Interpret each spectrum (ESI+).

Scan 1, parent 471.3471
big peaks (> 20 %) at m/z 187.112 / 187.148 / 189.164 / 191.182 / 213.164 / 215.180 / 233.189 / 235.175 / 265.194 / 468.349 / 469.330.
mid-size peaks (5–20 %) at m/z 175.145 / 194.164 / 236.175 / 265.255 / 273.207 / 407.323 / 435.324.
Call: The ion is C30H47O4+. Eluted at 7.3 min.

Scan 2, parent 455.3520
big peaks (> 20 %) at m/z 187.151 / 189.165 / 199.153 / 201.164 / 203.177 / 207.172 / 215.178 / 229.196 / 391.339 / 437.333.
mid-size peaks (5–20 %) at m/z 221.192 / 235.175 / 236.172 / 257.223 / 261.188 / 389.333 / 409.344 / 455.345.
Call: The ion is C30H47O3+. Much of the strong signal is not assigned to this ion. Eluted at 7.3 min.

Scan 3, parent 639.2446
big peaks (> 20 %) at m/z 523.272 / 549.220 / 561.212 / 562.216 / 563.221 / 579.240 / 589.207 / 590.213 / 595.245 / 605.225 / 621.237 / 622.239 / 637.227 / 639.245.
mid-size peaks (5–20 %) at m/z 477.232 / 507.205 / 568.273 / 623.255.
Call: The ion is C35H35N4O8+. Eluted at 7.3 min.

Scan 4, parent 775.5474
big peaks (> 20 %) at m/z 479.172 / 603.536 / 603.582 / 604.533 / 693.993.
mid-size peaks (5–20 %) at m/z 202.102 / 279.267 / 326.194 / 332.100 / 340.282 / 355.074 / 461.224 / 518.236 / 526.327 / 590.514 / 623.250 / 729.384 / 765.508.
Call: C42H80O10P+; most likely C42H79O10P as [M+H]+. No structure assigned. Eluted at 7.3 min.

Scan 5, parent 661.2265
big peaks (> 20 %) at m/z 491.238 / 501.193 / 513.218 [C34H29N2O3+] / 520.214 [C34H29N2NaO2+•] / 521.218 / 522.216 [C33H29N3NaO2+] / 529.229 / 535.232 / 536.237 / 537.250 [C32H33N4O4+] / 539.209 / 552.235 / 557.217 / 573.208 [C32H30N4NaO5+ loss of C3H4O3] / 574.215 / 585.207 / 599.152 / 617.235 [C34H34N4NaO6+ loss of CO2].
Call: Ion formula probably C35H34N4NaO8+. Another ion of the same compound would help confirm this. Eluted at 7.4 min.

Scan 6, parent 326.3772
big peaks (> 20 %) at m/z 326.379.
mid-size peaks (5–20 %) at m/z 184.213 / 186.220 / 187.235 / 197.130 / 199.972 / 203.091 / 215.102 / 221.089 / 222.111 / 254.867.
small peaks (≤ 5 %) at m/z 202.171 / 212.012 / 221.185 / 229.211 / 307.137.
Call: Ion formula probably C22H48N+. Eluted at 7.5 min.

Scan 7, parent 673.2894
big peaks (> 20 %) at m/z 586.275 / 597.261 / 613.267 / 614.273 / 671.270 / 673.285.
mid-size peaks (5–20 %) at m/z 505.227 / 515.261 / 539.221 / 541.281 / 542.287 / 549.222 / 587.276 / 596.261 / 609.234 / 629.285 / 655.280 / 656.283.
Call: Losses from the precursor: H2O to 655.280, C2H4O2 to 613.267. Eluted at 7.6 min.

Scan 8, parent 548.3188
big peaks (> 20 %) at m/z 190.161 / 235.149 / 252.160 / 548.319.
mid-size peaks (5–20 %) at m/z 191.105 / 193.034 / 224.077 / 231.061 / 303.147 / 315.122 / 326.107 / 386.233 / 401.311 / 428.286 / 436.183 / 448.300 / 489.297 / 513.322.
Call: Ion formula probably C28H47NNaO8+. This scan alone may not settle the call. Eluted at 7.6 min.

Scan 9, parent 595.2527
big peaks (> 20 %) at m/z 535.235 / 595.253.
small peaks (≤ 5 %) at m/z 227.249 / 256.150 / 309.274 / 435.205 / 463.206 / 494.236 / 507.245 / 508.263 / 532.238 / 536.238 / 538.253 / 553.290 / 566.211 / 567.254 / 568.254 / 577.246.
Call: Ion formula probably C34H35N4O6+. This scan alone may not settle the call. Eluted at 7.6 min.

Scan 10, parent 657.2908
big peaks (> 20 %) at m/z 639.280 [C36H39N4O7+ loss of H2O] / 657.291 [precursor].
mid-size peaks (5–20 %) at m/z 579.261 [C34H35N4O5+ loss of C2H6O3] / 597.274 / 607.268 / 608.263 [C35H36N4O6+•] / 625.259 / 640.278 / 655.316.
small peaks (≤ 5 %) at m/z 471.299 / 533.236 / 564.265 / 565.245 [C33H33N4O5+ loss of C3H8O3] / 580.261 / 581.268 / 595.291 [C35H39N4O5+ loss of CH2O3] / 598.281 / 626.275 [C35H38N4O7+•].
Call: C36H41N4O8+; most likely C36H40N4O8 as [M+H]+. No structure assigned. Class: Tetrapyrroles and derivatives. Eluted at 7.6 min.
Chance of each structure for C36H40N4O8 [M+H]+: 30% Cc1c2[nH]c(c1CCC(=O)O)C=c1[nH]c(c(CCC(=O)O)c1C)=Cc1[nH]c(c(CCC(=O)O)c1C)C=c1[nH]c(c(CCC(=O)O)c1C)=C2; 7% Cc1c2[nH]c(c1CCC(=O)O)C=c1[nH]c(c(CCC(=O)O)c1C)=Cc1[nH]c(c(C)c1CCC(=O)O)C=c1[nH]c(c(CCC(=O)O)c1C)=C2; 5% CC1=C(CCC(=O)O)C2C=c3[nH]c(c(CCC(=O)O)c3C)=Cc3[nH]c(c(CCC(=O)O)c3C)C=c3[nH]c(c(CCC(=O)O)c3C)=CC1=N2; 4% Cc1c2[nH]c(c1CCC(=O)O)C=c1[nH]c(c(C)c1CCC(=O)O)=Cc1[nH]c(c(CCC(=O)O)c1C)C=c1[nH]c(c(C)c1CCC(=O)O)=C2; 54% other

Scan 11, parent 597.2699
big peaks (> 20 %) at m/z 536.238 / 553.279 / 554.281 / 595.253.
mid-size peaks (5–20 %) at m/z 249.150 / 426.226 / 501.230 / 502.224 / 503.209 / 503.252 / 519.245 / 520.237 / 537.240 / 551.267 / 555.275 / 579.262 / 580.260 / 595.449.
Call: The ion is C34H37N4O6+. Eluted at 7.7 min.

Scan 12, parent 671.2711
big peaks (> 20 %) at m/z 489.192 / 520.211 [C33H30NO5+] / 521.217 / 538.220 / 653.263 [C36H37N4O8+ loss of H2O].
mid-size peaks (5–20 %) at m/z 451.215 [C33H27N2+] / 490.198 / 506.197 [C32H28NO5+] / 507.200 / 522.222 / 523.201 [C35H27N2O3+] / 539.228 [C31H31N4O5+] / 540.216 / 561.209 [C32H33O9+] / 603.222 [C35H31N4O6+ loss of CH8O3] / 635.244 / 636.257 / 654.263.
Call: C36H39N4O9+; most likely C36H38N4O9 as [M+H]+. No structure assigned. Eluted at 7.7 min.

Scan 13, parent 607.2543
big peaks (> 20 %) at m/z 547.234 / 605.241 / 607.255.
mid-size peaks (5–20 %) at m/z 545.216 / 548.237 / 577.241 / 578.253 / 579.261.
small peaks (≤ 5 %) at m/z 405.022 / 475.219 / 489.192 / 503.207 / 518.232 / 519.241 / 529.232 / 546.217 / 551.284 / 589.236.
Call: Ion formula probably C35H35N4O6+. Eluted at 7.9 min.

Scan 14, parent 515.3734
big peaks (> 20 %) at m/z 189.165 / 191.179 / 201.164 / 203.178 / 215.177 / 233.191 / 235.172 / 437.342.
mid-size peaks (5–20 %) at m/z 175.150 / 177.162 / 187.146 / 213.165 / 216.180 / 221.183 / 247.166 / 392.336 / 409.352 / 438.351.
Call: The ion is C32H51O5+. Eluted at 7.9 min.

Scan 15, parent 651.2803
big peaks (> 20 %) at m/z 651.283 [precursor].
mid-size peaks (5–20 %) at m/z 490.196 [C27H28N3O6+] / 550.249 / 575.227 [C34H31N4O5+ loss of C3H8O2] / 577.246 [C34H33N4O5+ loss of C3H6O2] / 585.224 [C36H31N3O5+•] / 591.250 [C36H35N2O6+ loss of CH4N2O] / 603.231 / 609.269 [C35H37N4O6+ loss of C2H2O] / 635.255 / 636.239 / 637.262 [C36H37N4O7+ loss of CH2].
small peaks (≤ 5 %) at m/z 517.223 / 549.242 / 593.271 / 596.260 [C34H36N4O6+•] / 610.265 [C36H38N2O7+•] / 619.247.
Call: Ion formula probably C37H39N4O7+. Eluted at 7.9 min.

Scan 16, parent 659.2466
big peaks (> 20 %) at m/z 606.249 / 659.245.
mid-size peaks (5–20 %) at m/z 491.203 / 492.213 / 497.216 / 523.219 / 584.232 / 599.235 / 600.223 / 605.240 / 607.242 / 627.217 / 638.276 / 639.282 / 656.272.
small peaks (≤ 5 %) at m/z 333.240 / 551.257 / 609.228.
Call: Ion formula probably C35H40NaO11+. This scan alone may not settle the call. Eluted at 8.1 min.

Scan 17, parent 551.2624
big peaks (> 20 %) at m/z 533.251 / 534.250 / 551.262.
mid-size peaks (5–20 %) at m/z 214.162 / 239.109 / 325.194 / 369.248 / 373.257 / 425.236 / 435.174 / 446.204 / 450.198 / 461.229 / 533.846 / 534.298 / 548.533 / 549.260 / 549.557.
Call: Ion formula probably C32H39O8+. This scan alone may not settle the call. Eluted at 8.1 min.

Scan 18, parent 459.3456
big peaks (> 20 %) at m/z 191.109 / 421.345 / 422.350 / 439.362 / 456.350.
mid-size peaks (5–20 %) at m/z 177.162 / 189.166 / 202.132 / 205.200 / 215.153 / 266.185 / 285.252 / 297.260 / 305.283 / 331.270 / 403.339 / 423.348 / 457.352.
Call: Ion formula probably C29H47O4+. This scan alone may not settle the call. Eluted at 8.1 min.

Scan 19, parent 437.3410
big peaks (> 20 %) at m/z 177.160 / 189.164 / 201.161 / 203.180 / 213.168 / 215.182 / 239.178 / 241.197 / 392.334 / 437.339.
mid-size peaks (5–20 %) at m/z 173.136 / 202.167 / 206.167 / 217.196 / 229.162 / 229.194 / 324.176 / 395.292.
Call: The ion is C30H45O2+. Eluted at 8.2 min.

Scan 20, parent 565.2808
big peaks (> 20 %) at m/z 533.252 [C33H33N4O3+ loss of CH4O] / 565.281 [precursor].
mid-size peaks (5–20 %) at m/z 461.232 [C30H29N4O+] / 534.254 / 535.263 / 537.290 / 563.264.
small peaks (≤ 5 %) at m/z 278.136 / 447.223 / 449.229 / 477.195 / 522.260 / 532.247 / 536.251 / 537.212 / 538.296 / 547.275 / 549.282.
Call: C34H37N4O4+; most likely C34H36N4O4 as [M+H]+. No structure assigned. Class: Tetrapyrroles and derivatives. Eluted at 8.5 min.
Chance of each structure for C34H36N4O4 [M+H]+: 10% C=Cc1c2[nH]c(c1C)C=C1NC(=C3c4[nH]c(c(C)c4C(=O)C3C(=O)OC)C=c3[nH]c(c(C=O)c3CC)=C2)C(CC)C1C; 4% C=Cc1c2[nH]c(c1C)C=C1NC(=C3c4[nH]c(c(C)c4C(=O)C3C=O)C=c3[nH]c(c(C)c3CC)=C2)C(CCC(=O)O)C1C; 3% C=Cc1c2[nH]c(c1C)C=C1NC(=C3c4[nH]c(c(C)c4C(=O)C3C(=O)OC)C=c3[nH]c(c(C)c3C)=C2)C(CCC=O)C1C; 83% other

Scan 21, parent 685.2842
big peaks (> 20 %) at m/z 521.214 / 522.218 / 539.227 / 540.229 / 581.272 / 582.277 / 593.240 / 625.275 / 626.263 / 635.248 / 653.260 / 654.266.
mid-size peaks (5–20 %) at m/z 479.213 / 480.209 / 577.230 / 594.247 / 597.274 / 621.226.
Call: Losses from the precursor: CH4O to 653.260, C6H10O4 to 539.227. Eluted at 8.6 min.

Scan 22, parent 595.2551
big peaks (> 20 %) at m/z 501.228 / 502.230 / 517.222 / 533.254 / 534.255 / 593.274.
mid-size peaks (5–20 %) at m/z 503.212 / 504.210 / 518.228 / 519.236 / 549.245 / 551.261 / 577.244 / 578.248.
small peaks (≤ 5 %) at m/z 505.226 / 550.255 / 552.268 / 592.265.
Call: Ion formula probably C34H35N4O6+. Eluted at 8.6 min.

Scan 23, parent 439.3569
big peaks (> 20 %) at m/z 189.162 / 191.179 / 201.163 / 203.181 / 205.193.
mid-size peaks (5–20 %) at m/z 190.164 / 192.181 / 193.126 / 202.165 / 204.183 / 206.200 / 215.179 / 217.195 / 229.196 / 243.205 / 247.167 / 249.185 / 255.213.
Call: The ion is C30H47O2+. This scan alone may not settle the call. Eluted at 8.7 min.

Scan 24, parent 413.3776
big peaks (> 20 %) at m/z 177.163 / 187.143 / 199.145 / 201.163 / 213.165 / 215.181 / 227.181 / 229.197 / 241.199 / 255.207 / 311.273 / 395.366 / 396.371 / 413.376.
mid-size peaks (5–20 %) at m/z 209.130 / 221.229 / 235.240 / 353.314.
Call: The ion is C29H49O+. Eluted at 8.8 min.

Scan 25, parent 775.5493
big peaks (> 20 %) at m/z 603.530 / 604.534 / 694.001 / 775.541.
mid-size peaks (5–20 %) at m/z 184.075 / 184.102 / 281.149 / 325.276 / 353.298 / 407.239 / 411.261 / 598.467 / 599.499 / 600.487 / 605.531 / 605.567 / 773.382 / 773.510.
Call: Ion formula probably C42H80O10P+. Eluted at 8.9 min.

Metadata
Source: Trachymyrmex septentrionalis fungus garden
MS platform: maXis
Extract: dichloromethane/methanol
Material: fungus garden
Method: C18 reversed phase, ESI, maXis Q-TOF
Study: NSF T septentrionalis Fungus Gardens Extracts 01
